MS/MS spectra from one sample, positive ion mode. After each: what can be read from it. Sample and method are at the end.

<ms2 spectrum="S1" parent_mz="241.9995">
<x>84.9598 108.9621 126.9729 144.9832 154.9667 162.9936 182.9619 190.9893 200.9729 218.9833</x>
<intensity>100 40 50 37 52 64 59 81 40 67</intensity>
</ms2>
Likely inorganic or metal-containing ion. RT 0.2 min.

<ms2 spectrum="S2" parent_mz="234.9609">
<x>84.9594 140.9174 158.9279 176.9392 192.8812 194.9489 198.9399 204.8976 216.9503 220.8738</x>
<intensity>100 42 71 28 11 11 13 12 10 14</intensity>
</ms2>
Likely inorganic or metal-containing ion. RT 0.2 min.

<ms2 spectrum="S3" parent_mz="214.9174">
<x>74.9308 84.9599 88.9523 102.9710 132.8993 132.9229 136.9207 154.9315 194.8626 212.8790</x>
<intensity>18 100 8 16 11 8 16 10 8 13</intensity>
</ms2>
Likely inorganic or metal-containing ion. RT 0.2 min.

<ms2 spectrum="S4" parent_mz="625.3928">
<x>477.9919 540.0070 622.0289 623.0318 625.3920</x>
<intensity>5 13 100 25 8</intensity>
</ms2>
Tentative composition C34H57O10+. The call may need more than this one scan. Much of the strong signal is not assigned to this ion. RT 6.8 min.

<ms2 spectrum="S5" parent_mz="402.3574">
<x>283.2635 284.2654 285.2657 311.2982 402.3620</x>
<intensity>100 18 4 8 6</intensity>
<label>"C18H35O2+ (C5H13NO2 lost)" "" "" "" "precursor"</label>
</ms2>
Likely 2-hexadecanoyloxyethyl-bis(2-hydroxyethyl)-methylazanium, CCCCCCCCCCCCCCCC(=O)OCC[N+](C)(CCO)CCO or a close isomer (C23H48NO4, [M]+). RT 6.8 min.
Possible structures (probability): 2-hexadecanoyloxyethyl-bis(2-hydroxyethyl)-methylazanium, CCCCCCCCCCCCCCCC(=O)OCC[N+](C)(CCO)CCO as [M]+, p=70%; 2-[2-[2-(methylamino)ethoxy]ethoxy]ethyl hexadecanoate, CCCCCCCCCCCCCCCC(=O)OCCOCCOCCNC as [M+H]+, p=3%; something else, p=27%

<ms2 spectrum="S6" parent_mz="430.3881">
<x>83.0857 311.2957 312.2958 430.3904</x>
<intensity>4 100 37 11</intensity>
<label>"C6H11+" "C20H39O2+ (C5H13NO2 lost)" "" "precursor"</label>
</ms2>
Tentatively bis(2-hydroxyethyl)-methyl-(2-octadecanoyloxyethyl)azanium, CCCCCCCCCCCCCCCCCC(=O)OCC[N+](C)(CCO)CCO or a related isomer (C25H52NO4, [M]+). RT 7.4 min.
Possible structures (probability): bis(2-hydroxyethyl)-methyl-(2-octadecanoyloxyethyl)azanium, CCCCCCCCCCCCCCCCCC(=O)OCC[N+](C)(CCO)CCO as [M]+, p=62%; 2-(2-prop-2-enoxyethoxy)ethyl octadecanoate, C=CCOCCOCCOC(=O)CCCCCCCCCCCCCCCCC as [M+NH4]+, p=4%; 2-[2-[2-(methylamino)ethoxy]ethoxy]ethyl octadecanoate, CCCCCCCCCCCCCCCCCC(=O)OCCOCCOCCNC as [M+H]+, p=3%; something else, p=31%

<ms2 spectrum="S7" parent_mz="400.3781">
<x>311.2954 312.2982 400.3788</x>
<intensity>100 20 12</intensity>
<label>"C20H39O2+ (C4H11NO lost)" "" "precursor"</label>
</ms2>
Tentative composition C24H50NO3+. RT 7.6 min.
Possible structures for C24H50NO3 [M]+ (probability): 2-hydroxyethyl-dimethyl-(2-octadecanoyloxyethyl)azanium, CCCCCCCCCCCCCCCCCC(=O)OCC[N+](C)(C)CCO, p=42%; something else, p=58%

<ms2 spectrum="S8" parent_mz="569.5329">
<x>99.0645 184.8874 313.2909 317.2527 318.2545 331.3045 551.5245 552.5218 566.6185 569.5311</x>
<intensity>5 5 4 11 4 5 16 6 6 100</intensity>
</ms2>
Tentative composition C39H69O2+. This scan alone may not settle the call. RT 8.4 min.

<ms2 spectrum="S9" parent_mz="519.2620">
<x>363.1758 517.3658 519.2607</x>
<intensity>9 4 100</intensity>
<label>"C27H23O+ (C5H13N2NaO2 lost)" "" "precursor"</label>
</ms2>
Tentative composition C32H36N2NaO3+. This ion alone may not settle the call. RT 8.5 min.

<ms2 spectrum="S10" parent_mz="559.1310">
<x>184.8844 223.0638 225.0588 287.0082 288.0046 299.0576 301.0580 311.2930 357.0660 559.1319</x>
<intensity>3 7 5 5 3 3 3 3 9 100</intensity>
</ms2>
Likely siloxane background ion. This scan alone may not settle the call. RT 8.5 min.

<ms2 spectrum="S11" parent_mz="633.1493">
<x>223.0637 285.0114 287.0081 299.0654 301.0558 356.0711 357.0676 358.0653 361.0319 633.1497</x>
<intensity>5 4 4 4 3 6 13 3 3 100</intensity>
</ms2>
Candidate ion formulas, none certain: C26H35O14P2+ 0.18. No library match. RT 9.0 min.

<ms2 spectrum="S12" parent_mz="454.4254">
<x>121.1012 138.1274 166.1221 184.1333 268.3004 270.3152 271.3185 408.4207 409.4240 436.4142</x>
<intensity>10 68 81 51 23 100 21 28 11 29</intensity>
<label>"C9H13+" "C9H16N+" "C10H16NO+" "C10H18NO2+" "C18H38N+ (C10H18O3 lost)" "C18H40N+ (C10H16O3 lost)" "" "C27H54NO+ (CH2O2 lost)" "" "C28H54NO2+ (H2O lost)"</label>
</ms2>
Tentatively 10-(octadecylamino)-10-oxodecanoic acid, CCCCCCCCCCCCCCCCCCNC(=O)CCCCCCCCC(=O)O or a related isomer (C28H55NO3, [M+H]+). Likely class: Fatty Acyls. RT 9.2 min.
Possible structures for C28H55NO3 [M+H]+ (probability): 10-(octadecylamino)-10-oxodecanoic acid, CCCCCCCCCCCCCCCCCCNC(=O)CCCCCCCCC(=O)O, p=69%; something else, p=31%

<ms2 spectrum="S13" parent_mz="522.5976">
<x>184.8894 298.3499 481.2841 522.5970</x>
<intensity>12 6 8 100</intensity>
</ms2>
Tentative composition C36H76N+. RT 9.4 min.

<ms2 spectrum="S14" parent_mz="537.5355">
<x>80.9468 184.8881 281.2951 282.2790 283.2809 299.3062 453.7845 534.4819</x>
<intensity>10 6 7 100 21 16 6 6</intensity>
<label>"" "" "C18H37N2+" "C18H36NO+" "" "C18H39N2O+" "" ""</label>
</ms2>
Tentatively N-[2-(hexadecanoylamino)ethyl]hexadecanamide, CCCCCCCCCCCCCCCC(=O)NCCNC(=O)CCCCCCCCCCCCCCC or a related isomer (C34H68N2O2, [M+H]+). RT 9.5 min.
Possible structures for C34H68N2O2 [M+H]+ (probability): N-[2-(hexadecanoylamino)ethyl]hexadecanamide, CCCCCCCCCCCCCCCC(=O)NCCNC(=O)CCCCCCCCCCCCCCC, p=66%; something else, p=34%

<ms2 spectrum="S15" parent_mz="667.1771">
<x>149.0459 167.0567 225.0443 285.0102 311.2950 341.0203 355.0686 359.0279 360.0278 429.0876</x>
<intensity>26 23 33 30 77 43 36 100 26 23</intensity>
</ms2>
Likely siloxane background ion. RT 9.5 min.

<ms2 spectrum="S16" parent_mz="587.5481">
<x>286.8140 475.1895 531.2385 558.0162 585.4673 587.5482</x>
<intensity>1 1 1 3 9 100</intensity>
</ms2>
The ion is C36H72N2NaO2+. This ion alone may not settle the call. RT 9.9 min.

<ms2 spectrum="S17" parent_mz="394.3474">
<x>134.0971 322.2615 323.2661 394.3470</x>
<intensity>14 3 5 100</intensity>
<label>"C9H12N+" "" "" "precursor"</label>
</ms2>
[M+H]+ of C28H43N, probably DODPA, CC(C)(C)CC(C)(C)c1ccc(Nc2ccc(C(C)(C)CC(C)(C)C)cc2)cc1. This scan alone may not settle the call. RT 9.9 min.
Possible structures for C28H43N [M+H]+ (probability): DODPA, CC(C)(C)CC(C)(C)c1ccc(Nc2ccc(C(C)(C)CC(C)(C)C)cc2)cc1, p=72%; CCC(C)CC(C)(C)c1ccc(Nc2ccc(C(C)(C)CC(C)(C)C)cc2)cc1, p=6%; CCCCCC(C)(C)c1ccc(Nc2ccc(C(C)(C)CCCCC)cc2)cc1, p=3%; something else, p=19%

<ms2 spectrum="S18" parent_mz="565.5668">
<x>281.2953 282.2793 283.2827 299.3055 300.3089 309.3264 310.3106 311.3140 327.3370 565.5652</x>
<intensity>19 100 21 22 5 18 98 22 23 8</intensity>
<label>"C18H37N2+" "C18H36NO+" "" "C18H39N2O+" "" "C20H41N2+" "C20H40NO+" "" "C20H43N2O+" "precursor"</label>
</ms2>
Likely N-[2-(hexadecanoylamino)ethyl]octadecanamide, CCCCCCCCCCCCCCCCCC(=O)NCCNC(=O)CCCCCCCCCCCCCCC or a close isomer (C36H72N2O2, [M+H]+). Likely class: Fatty Acyls. RT 10.0 min.
Possible structures for C36H72N2O2 [M+H]+ (probability): N-[2-(hexadecanoylamino)ethyl]octadecanamide, CCCCCCCCCCCCCCCCCC(=O)NCCNC(=O)CCCCCCCCCCCCCCC, p=73%; something else, p=27%

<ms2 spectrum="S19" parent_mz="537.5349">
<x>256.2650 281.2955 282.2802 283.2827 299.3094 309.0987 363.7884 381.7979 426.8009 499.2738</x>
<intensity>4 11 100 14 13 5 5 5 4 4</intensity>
<label>"C16H34NO+" "C18H37N2+" "C18H36NO+" "" "" "" "" "" "" ""</label>
</ms2>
Tentatively N-[2-(hexadecanoylamino)ethyl]hexadecanamide, CCCCCCCCCCCCCCCC(=O)NCCNC(=O)CCCCCCCCCCCCCCC or a related isomer (C34H68N2O2, [M+H]+). Likely class: Fatty Acyls. RT 10.0 min.
Possible structures for C34H68N2O2 [M+H]+ (probability): N-[2-(hexadecanoylamino)ethyl]hexadecanamide, CCCCCCCCCCCCCCCC(=O)NCCNC(=O)CCCCCCCCCCCCCCC, p=64%; something else, p=36%

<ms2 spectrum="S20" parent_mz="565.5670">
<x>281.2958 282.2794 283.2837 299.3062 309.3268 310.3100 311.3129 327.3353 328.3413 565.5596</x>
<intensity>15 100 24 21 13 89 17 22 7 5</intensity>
<label>"C18H37N2+" "C18H36NO+" "" "C18H39N2O+" "C20H41N2+" "C20H40NO+" "" "" "" ""</label>
</ms2>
Likely N-[2-(hexadecanoylamino)ethyl]octadecanamide, CCCCCCCCCCCCCCCCCC(=O)NCCNC(=O)CCCCCCCCCCCCCCC or a close isomer (C36H72N2O2, [M+H]+). RT 10.5 min.
Possible structures for C36H72N2O2 [M+H]+ (probability): N-[2-(hexadecanoylamino)ethyl]octadecanamide, CCCCCCCCCCCCCCCCCC(=O)NCCNC(=O)CCCCCCCCCCCCCCC, p=73%; something else, p=27%

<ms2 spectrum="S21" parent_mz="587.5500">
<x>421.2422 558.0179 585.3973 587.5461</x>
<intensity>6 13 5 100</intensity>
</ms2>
The ion is C36H72N2NaO2+. This ion alone may not settle the call. RT 10.6 min.

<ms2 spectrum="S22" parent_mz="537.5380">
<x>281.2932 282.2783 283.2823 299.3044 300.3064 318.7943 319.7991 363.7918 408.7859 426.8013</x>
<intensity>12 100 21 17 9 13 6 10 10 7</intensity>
<label>"" "C18H36NO+" "" "C18H39N2O+" "" "" "" "" "" ""</label>
</ms2>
Tentatively N-[2-(hexadecanoylamino)ethyl]hexadecanamide, CCCCCCCCCCCCCCCC(=O)NCCNC(=O)CCCCCCCCCCCCCCC or a related isomer (C34H68N2O2, [M+H]+). RT 10.6 min.
Possible structures for C34H68N2O2 [M+H]+ (probability): N-[2-(hexadecanoylamino)ethyl]hexadecanamide, CCCCCCCCCCCCCCCC(=O)NCCNC(=O)CCCCCCCCCCCCCCC, p=65%; something else, p=35%

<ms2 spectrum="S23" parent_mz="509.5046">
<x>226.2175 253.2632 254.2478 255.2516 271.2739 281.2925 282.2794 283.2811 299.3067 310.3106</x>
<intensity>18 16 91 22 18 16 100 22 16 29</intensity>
<label>"C14H28NO+" "C16H33N2+" "C16H32NO+" "" "C16H35N2O+" "" "C18H36NO+" "" "C18H39N2O+" "C20H40NO+ (C12H25NO lost)"</label>
</ms2>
Tentatively N-[2-(tetradecanoylamino)ethyl]hexadecanamide, CCCCCCCCCCCCCCCC(=O)NCCNC(=O)CCCCCCCCCCCCC or a related isomer (C32H64N2O2, [M+H]+). RT 10.7 min.
Possible structures for C32H64N2O2 [M+H]+ (probability): N-[2-(tetradecanoylamino)ethyl]hexadecanamide, CCCCCCCCCCCCCCCC(=O)NCCNC(=O)CCCCCCCCCCCCC, p=50%; something else, p=50%

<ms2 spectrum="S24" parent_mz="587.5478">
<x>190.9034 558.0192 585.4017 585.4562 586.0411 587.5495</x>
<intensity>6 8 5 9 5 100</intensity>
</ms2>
Likely inorganic or metal-containing ion. This scan alone may not settle the call. RT 11.1 min.

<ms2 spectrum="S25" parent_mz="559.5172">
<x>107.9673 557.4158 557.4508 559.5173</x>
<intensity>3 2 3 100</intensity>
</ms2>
The ion is C34H68N2NaO2+. This ion alone may not settle the call. RT 11.5 min.

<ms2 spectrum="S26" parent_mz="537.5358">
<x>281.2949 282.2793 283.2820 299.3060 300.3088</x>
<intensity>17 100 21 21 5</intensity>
<label>"C18H37N2+" "C18H36NO+" "" "C18H39N2O+" ""</label>
</ms2>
Tentatively N-[2-(hexadecanoylamino)ethyl]hexadecanamide, CCCCCCCCCCCCCCCC(=O)NCCNC(=O)CCCCCCCCCCCCCCC or a related isomer (C34H68N2O2, [M+H]+). RT 11.5 min.
Possible structures for C34H68N2O2 [M+H]+ (probability): N-[2-(hexadecanoylamino)ethyl]hexadecanamide, CCCCCCCCCCCCCCCC(=O)NCCNC(=O)CCCCCCCCCCCCCCC, p=68%; something else, p=32%

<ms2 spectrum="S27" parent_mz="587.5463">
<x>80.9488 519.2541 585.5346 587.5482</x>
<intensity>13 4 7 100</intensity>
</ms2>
Likely inorganic or metal-containing ion. This scan alone may not settle the call. RT 11.6 min.

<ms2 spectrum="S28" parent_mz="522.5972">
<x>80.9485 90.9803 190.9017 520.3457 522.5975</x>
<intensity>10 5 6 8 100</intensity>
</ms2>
The ion is C36H76N+. RT 11.7 min.

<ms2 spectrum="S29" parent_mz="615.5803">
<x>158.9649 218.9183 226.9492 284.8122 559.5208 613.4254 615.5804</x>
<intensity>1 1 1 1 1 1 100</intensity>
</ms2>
The ion is C38H76N2NaO2+. This ion alone may not settle the call. RT 12.0 min.

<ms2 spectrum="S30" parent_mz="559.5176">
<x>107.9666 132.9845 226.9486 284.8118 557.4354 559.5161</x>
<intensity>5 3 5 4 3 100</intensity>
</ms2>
Likely inorganic or metal-containing ion. RT 12.0 min.

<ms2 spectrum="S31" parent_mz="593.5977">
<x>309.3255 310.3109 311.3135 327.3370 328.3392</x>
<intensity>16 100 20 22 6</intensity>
<label>"C20H41N2+" "C20H40NO+" "" "C20H43N2O+" ""</label>
</ms2>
Likely CCCCCCCCCCCCCCCCCC(=O)NCCNC(=O)CCCCCCCCCCCCCCCCC or a close isomer (C38H76N2O2, [M+H]+). Likely class: Fatty Acyls. RT 12.1 min.
Possible structures for C38H76N2O2 [M+H]+ (probability): CCCCCCCCCCCCCCCCCC(=O)NCCNC(=O)CCCCCCCCCCCCCCCCC, p=75%; something else, p=25%

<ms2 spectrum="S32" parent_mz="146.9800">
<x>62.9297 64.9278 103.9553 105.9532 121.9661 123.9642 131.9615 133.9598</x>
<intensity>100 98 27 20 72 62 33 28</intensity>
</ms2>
Likely inorganic or metal-containing ion. RT 12.2 min.

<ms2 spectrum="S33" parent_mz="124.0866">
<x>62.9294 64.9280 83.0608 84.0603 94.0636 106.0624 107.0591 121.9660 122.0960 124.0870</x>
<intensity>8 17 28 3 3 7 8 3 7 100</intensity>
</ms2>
The ion is C6H10N3+. This scan alone may not settle the call. RT 12.2 min.

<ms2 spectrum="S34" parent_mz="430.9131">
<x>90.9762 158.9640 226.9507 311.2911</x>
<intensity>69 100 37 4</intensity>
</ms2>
Likely inorganic or metal-containing ion. RT 12.2 min.

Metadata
Species: Acinonyx jubatus
MS platform: maXis
Title: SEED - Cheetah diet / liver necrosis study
Tags: cheetah, liver, diet, food, fecal
Accession: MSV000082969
